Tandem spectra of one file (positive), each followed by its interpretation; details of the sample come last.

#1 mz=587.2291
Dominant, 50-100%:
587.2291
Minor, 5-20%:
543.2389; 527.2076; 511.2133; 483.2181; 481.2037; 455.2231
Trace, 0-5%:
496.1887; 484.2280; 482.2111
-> Likely formula C35H30N4O5 ([M+H]+, ion C35H31N4O5+). Confidence 0.74. Eluted at 10.8 min.
Chance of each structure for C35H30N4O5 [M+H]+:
C=CC1=C(C)c2cc3[nH]c(c(C=CC(=O)O)c3C)c3c4nc(cc5[nH]c(cc1n2)c(C)c5C=C)C(C)=C4C(=O)C3C(=O)OC, p=0.44
other, p=0.56
Annotated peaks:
481.2037 C32H25N4O+
482.2111 C34H28NO2+
484.2280 C34H30NO2+
496.1887 C29H26N3O5+
511.2133 C33H27N4O2+
527.2076 C33H27N4O3+
543.2389 C34H31N4O3+
587.2291 precursor

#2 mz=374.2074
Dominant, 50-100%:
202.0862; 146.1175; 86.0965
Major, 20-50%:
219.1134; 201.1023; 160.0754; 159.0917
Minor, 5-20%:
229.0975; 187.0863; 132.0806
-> Ion formula probably C20H28N3O4+. Confidence 0.62. Eluted at 7.6 min.
Chance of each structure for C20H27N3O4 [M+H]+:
COC(=O)C(Cc1c[nH]c2ccccc12)NC(=O)C(CC(C)C)NC(C)=O, p=0.43
other, p=0.57
Annotated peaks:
86.0965 C5H12N+
132.0806 C9H10N+
146.1175 C7H16NO2+
159.0917 C10H11N2+
160.0754 C10H10NO+
187.0863 C11H11N2O+
201.1023 C12H13N2O+
202.0862 C12H12NO2+
219.1134 C12H15N2O2+
229.0975 C13H13N2O2+

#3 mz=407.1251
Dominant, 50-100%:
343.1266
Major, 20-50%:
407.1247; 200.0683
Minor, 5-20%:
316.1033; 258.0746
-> Ranked ion formulas (unconfirmed): C17H24N2NaO6S+ 0.17. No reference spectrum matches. Eluted at 3.3 min.

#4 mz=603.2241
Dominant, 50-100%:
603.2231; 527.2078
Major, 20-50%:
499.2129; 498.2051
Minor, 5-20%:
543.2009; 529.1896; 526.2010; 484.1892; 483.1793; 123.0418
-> No formula scored well. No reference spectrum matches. Eluted at 11.2 min.

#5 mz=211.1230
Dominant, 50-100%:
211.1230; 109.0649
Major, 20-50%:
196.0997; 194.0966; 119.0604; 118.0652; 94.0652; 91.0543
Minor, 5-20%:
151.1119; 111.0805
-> Likely formula C14H14N2 ([M+H]+, ion C14H15N2+). Confidence 0.93. Eluted at 10.0 min.
Annotated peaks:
91.0543 C7H7+
94.0652 C6H8N+
118.0652 C8H8N+
119.0604 C7H7N2+
194.0966 C14H12N+
196.0997 C13H12N2+•
211.1230 precursor

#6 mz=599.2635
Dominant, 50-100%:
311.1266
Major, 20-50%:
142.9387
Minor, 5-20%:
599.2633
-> Ranked ion formulas (unconfirmed): C30H48O6PS2+ 0.73. Top candidate: [M+H]+ of C30H47O6PS2. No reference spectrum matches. Eluted at 9.9 min.

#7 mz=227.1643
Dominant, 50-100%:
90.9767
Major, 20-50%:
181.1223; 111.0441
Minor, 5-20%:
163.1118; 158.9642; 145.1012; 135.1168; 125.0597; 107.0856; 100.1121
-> Ion formula probably C13H23O3+. This spectrum alone may not be enough to confirm it. Confidence 0.84. Eluted at 10.2 min.
Annotated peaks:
107.0856 C8H11+
111.0441 C6H7O2+
125.0597 C7H9O2+
135.1168 C10H15+
145.1012 C11H13+
163.1118 C11H15O+
181.1223 C11H17O2+

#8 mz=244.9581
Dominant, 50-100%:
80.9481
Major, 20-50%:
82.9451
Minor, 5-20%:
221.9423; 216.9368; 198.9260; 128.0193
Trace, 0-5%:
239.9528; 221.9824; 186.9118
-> Likely inorganic or metal-containing ion. Confidence 0.80. Eluted at 0.6 min.

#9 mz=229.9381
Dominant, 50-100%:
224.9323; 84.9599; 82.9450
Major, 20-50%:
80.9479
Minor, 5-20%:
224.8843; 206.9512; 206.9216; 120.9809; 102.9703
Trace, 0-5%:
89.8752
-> Likely inorganic or metal-containing ion. Confidence 0.80. Eluted at 0.6 min.

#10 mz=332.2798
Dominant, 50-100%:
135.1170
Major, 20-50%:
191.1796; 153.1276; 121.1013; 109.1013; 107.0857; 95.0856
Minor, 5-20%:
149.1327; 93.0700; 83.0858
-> Likely formula C18H34O4 ([M+NH4]+, ion C18H38NO4+). Confidence 0.89. Eluted at 9.7 min.
Chance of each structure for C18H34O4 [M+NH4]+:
CC(C)CC(C)(C#CC(C)(CC(C)C)OCCO)OCCO, p=0.29
other, p=0.71
Annotated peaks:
83.0858 C6H11+
93.0700 C7H9+
95.0856 C7H11+
107.0857 C8H11+
109.1013 C8H13+
121.1013 C9H13+
135.1170 C10H15+
149.1327 C11H17+
153.1276 C10H17O+

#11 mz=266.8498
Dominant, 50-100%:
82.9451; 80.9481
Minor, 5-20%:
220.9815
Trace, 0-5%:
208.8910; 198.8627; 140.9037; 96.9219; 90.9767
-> Likely inorganic or metal-containing ion. Confidence 0.80. Eluted at 0.7 min.

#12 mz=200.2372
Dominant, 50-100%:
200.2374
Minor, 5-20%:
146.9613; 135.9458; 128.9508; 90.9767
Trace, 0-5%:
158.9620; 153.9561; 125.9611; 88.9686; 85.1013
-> Ion formula probably C13H30N+. This spectrum alone may not be enough to confirm it. Eluted at 9.1 min.

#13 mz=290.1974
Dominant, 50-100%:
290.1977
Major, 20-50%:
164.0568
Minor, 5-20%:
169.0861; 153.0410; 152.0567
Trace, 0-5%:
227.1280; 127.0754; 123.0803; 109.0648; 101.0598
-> Tentatively CCCCCC=CCCCNc1nc2[nH]cnc2c(=O)[nH]1 or a related isomer (C15H23N5O, [M+H]+). Confidence 0.58. Eluted at 7.9 min.
Chance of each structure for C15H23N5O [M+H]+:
CCCCCC=CCCCNc1nc2[nH]cnc2c(=O)[nH]1, p=0.22
other, p=0.78
Annotated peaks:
109.0648 C7H9O+
152.0567 C5H6N5O+
164.0568 C6H6N5O+
290.1977 precursor

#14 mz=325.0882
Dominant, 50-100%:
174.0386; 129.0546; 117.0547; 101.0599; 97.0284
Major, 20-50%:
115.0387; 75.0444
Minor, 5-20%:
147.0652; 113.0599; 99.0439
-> By mass alone: 129.0546 C6H9O3+, 117.0547 C5H9O3+, 115.0387 C5H7O3+, 113.0599 C6H9O2+, 101.0599 C5H9O2+, 99.0439 C5H7O2+, 97.0284 C5H5O2+, 75.0444 C3H7O2+. No formula scored well. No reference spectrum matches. Eluted at 0.9 min.

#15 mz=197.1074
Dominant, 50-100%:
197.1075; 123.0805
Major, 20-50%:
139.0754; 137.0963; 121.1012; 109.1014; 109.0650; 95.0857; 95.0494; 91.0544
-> By mass alone: 121.1012 C9H13+, 95.0857 C7H11+, 91.0544 C7H7+. No formula scored well. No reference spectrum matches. Eluted at 9.7 min.

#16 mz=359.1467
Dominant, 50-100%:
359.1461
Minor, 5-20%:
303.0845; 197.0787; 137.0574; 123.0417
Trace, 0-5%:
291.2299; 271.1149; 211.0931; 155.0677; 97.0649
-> Likely formula C18H24O6 ([M+Na]+, ion C18H24NaO6+). Confidence 0.73. Eluted at 10.6 min.
Annotated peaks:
97.0649 C6H9O+
137.0574 C6H10NaO2+
155.0677 C6H12NaO3+
197.0787 C8H14NaO4+
271.1149 C11H20NaO6+
303.0845 C14H16NaO6+
359.1461 precursor

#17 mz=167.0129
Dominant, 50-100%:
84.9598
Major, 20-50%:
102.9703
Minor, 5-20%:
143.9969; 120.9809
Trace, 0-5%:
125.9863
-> Likely inorganic or metal-containing ion. Confidence 0.80. Eluted at 1.7 min.

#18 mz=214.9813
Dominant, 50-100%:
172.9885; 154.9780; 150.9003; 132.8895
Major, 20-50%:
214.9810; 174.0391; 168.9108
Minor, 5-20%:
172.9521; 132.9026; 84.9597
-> Likely inorganic or metal-containing ion. Confidence 0.80. Eluted at 0.8 min.

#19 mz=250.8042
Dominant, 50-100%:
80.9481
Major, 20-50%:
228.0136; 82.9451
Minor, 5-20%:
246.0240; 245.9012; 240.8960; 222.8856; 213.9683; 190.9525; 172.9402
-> Likely inorganic or metal-containing ion. Confidence 0.80. Eluted at 0.7 min.

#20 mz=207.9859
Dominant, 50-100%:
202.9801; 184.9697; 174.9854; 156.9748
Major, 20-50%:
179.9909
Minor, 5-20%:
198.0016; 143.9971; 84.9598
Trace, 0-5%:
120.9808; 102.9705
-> Likely inorganic or metal-containing ion. Confidence 0.80. Eluted at 0.8 min.

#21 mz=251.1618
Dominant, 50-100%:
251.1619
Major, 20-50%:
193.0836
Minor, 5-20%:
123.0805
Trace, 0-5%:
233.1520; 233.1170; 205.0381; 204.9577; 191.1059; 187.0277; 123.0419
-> No formula scored well. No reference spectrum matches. Eluted at 7.1 min.

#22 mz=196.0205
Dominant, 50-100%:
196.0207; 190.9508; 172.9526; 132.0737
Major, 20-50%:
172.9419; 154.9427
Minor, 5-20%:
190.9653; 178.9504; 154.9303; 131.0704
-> Likely inorganic or metal-containing ion. A better scan would help confirm this. Confidence 0.78. Eluted at 0.9 min.

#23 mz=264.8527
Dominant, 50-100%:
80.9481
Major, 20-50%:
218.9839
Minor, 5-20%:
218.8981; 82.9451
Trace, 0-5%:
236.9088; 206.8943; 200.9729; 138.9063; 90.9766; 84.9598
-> Likely inorganic or metal-containing ion. Confidence 0.80. Eluted at 0.7 min.

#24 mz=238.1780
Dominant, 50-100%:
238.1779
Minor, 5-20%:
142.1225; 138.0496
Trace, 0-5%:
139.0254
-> Likely formula C12H25NO2 ([M+Na]+, ion C12H25NNaO2+). Another ion of the same compound would help confirm this. Confidence 0.83. Eluted at 6.8 min.
Annotated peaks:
142.1225 C8H16NO+
238.1779 precursor

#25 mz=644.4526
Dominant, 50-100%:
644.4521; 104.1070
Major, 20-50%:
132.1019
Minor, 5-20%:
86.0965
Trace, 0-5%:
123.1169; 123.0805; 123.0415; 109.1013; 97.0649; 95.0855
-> By mass alone: 132.1019 C6H14NO2+, 104.1070 C5H14NO+, 86.0965 C5H12N+. No formula scored well. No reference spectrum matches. Eluted at 11.4 min.

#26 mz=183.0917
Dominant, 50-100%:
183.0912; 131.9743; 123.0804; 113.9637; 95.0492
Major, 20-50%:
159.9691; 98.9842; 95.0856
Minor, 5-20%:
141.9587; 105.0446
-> Ion formula probably C12H11N2+. This spectrum alone may not be enough to confirm it. Some main peaks are unassigned, so the spectrum may be mixed. Eluted at 9.0 min.

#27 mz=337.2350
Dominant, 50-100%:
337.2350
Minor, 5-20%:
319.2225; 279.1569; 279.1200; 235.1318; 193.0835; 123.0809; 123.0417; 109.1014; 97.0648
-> Ion formula probably C18H34NaO4+. A better scan would help confirm this. Confidence 0.73. Eluted at 9.8 min.
Annotated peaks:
97.0648 C6H9O+
109.1014 C8H13+
193.0835 C9H14NaO3+
279.1569 C14H24NaO4+
337.2350 precursor

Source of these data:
Study organism: Coral
Instrument: Q Exactive
Project: Coral Organelles
